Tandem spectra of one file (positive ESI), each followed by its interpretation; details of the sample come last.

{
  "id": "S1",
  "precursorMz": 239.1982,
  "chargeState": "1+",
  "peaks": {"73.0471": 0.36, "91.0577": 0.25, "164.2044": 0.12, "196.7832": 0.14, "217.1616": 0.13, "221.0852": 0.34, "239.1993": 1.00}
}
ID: Reads as siloxane background ion. Confidence 0.95. RT = 63 s Collision energy 35.

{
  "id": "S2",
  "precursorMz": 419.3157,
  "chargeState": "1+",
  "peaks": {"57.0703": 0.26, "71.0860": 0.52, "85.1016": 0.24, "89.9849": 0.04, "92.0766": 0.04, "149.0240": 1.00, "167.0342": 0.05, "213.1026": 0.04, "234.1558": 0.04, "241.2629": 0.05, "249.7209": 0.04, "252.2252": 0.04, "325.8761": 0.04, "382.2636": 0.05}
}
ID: Ranked ion formulas (unconfirmed): C26H43O4+ 0.89. If right, neutral C26H42O4, [M+H]+. Under C26H43O4+: fragment formulas: 167.0342 C8H7O4+, 149.0240 C8H5O3+, 85.1016 C6H13+, 71.0860 C5H11+, 57.0703 C4H9+. RT = 63 s Collision energy 35.

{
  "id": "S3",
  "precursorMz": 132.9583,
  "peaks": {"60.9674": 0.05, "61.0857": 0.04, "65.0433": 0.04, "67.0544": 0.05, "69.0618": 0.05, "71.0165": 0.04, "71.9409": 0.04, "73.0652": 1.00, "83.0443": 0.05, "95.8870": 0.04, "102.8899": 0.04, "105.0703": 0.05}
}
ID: Unknown. The spectrum may be mixed. RT = 63 s Collision energy 35.

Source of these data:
Sample origin: Vibrio cholerae
Acquired on: Thermo Fusion Orbitrap
This injection: material: bacterial cells; method: rp pos; strain: N16961 background; factor: mutanat; sample source: Bacterial origin
Title: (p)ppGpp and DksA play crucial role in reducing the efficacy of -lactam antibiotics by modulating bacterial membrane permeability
